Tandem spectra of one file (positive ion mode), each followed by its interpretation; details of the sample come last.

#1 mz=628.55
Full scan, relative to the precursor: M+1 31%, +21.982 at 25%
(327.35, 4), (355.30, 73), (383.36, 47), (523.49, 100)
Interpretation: Tentative composition C37H74NO6+. A better scan would help confirm this. tR 80.0 min. Energy setting: 35.

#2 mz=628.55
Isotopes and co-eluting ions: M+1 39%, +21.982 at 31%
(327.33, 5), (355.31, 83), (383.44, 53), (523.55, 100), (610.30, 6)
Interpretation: Tentative composition C37H74NO6+. A better scan would help confirm this. tR 80.0 min. Energy setting: 35.

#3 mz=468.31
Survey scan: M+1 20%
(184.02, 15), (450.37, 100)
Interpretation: Tentative composition C22H47NO7P+. A better scan would help confirm this. tR 80.1 min. Energy setting: 35.

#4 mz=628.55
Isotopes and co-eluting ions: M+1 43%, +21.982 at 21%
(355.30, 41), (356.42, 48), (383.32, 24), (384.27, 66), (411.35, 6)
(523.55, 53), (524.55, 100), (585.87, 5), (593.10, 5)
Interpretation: Ion C37H74NO6+, likely [M+NH4]+ of C37H70O6; structure open. tR 80.1 min. Energy setting: 35.

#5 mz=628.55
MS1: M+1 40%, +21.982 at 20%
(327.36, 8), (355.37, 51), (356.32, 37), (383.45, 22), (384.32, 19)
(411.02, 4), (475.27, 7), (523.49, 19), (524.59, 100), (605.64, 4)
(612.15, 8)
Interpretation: Tentative composition C37H74NO6+. A better scan would help confirm this. tR 80.2 min. Energy setting: 35.

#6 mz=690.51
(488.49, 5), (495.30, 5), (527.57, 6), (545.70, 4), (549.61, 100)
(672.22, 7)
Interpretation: Likely inorganic or metal-containing ion. Estimated probability 0.65. The spectrum may be mixed. tR 80.2 min. Energy setting: 35.

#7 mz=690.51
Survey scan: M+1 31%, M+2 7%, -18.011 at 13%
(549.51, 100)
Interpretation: Likely inorganic or metal-containing ion. Estimated probability 0.65. tR 80.3 min. Energy setting: 35.

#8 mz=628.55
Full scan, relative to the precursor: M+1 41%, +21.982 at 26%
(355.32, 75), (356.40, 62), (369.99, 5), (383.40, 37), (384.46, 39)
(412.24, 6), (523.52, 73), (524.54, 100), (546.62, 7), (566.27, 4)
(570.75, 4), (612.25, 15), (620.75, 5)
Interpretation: Tentative composition C37H74NO6+. A better scan would help confirm this. tR 80.3 min. Energy setting: 35.

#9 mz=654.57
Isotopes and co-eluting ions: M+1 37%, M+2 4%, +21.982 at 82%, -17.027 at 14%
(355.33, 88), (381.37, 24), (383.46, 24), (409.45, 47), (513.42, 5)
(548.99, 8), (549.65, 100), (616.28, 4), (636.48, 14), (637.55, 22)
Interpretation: Tentative composition C39H76NO6+. A better scan would help confirm this. tR 80.3 min. Energy setting: 35.

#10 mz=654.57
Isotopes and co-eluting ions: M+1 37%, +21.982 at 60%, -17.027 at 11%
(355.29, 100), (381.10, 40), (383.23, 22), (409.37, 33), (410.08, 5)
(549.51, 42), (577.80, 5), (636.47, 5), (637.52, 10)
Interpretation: Tentative composition C39H76NO6+. Estimated probability 0.74. tR 80.3 min. Energy setting: 35.

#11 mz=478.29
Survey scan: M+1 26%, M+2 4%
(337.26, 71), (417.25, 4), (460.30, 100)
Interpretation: Tentative composition C23H45NO7P+. A better scan would help confirm this. tR 80.4 min. Energy setting: 35.

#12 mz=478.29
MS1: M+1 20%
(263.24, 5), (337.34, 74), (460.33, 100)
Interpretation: Tentative composition C23H45NO7P+. A better scan would help confirm this. tR 80.4 min. Energy setting: 35.

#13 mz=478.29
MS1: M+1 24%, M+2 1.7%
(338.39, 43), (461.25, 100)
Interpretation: Tentative composition C23H45NO7P+. A better scan would help confirm this. tR 80.5 min. Energy setting: 35.

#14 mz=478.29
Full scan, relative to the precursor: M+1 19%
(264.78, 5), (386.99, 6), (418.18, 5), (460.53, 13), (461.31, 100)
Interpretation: Tentative composition C23H45NO7P+. A better scan would help confirm this. tR 80.5 min. Energy setting: 35.

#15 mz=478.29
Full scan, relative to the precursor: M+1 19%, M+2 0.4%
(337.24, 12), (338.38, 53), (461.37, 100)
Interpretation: Tentative composition C23H45NO7P+. A better scan would help confirm this. tR 80.5 min. Energy setting: 35.

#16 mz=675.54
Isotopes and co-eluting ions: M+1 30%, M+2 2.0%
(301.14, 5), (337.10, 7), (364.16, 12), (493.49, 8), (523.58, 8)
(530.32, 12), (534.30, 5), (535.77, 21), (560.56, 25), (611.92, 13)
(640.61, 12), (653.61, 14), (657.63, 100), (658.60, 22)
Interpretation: Likely inorganic or metal-containing ion. Estimated probability 0.65. tR 80.6 min. Energy setting: 35.

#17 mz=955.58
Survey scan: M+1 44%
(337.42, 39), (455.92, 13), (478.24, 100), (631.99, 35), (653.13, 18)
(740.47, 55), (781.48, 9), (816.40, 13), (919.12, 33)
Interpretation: Tentative composition C46H89N2O14P2+. Another ion of the same compound would help confirm this. tR 80.6 min. Energy setting: 35.

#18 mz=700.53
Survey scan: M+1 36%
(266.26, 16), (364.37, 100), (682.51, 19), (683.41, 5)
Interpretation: Tentative composition C39H75NO7P+. tR 80.7 min. Energy setting: 35.

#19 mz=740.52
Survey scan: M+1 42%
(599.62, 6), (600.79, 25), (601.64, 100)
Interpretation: Ion formula C39H76NNaO8P+; adduct and structure open. Another ion of the same compound would help confirm this. tR 80.9 min. Energy setting: 35.

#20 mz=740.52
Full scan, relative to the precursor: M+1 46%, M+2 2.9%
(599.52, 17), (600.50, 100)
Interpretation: Tentative composition C41H75NO8P+. Estimated probability 0.72. tR 81.1 min. Energy setting: 35.

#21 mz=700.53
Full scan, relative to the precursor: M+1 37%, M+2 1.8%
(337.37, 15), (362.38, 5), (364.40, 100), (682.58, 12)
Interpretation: Tentative composition C39H75NO7P+. Another ion of the same compound would help confirm this. Estimated probability 0.75. tR 81.2 min. Energy setting: 35.

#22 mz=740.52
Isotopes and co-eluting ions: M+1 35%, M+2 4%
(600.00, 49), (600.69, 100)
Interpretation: Tentative composition C41H75NO8P+. A better scan would help confirm this. tR 81.2 min. Energy setting: 35.

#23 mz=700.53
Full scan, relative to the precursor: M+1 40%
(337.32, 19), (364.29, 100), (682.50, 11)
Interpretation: Tentative composition C39H75NO7P+. Another ion of the same compound would help confirm this. Estimated probability 0.55. tR 81.2 min. Energy setting: 35.

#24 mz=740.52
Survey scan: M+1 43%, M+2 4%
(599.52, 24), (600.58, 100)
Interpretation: Tentative composition C41H75NO8P+. A better scan would help confirm this. tR 81.2 min. Energy setting: 35.

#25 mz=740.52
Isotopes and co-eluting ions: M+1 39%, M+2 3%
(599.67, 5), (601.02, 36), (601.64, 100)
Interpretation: Tentative composition C41H75NO8P+. A better scan would help confirm this. tR 81.2 min. Energy setting: 35.

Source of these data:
Listed for the study as a whole: food metagenome, blank sample
Acquired on: LTQ-FT (Thermo Fisher Scientific)
Sample: food: Cheeses (processed); organism: food metagenome
Study: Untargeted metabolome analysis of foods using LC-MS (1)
